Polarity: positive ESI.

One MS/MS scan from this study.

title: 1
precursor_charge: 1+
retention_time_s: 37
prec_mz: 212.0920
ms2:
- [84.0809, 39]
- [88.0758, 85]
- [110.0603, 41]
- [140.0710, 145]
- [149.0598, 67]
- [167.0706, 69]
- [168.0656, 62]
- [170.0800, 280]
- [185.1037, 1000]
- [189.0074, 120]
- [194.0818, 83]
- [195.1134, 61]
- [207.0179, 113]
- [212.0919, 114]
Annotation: Ion formula probably C10H14NO4+. Much of the strong signal is not assigned to this ion.
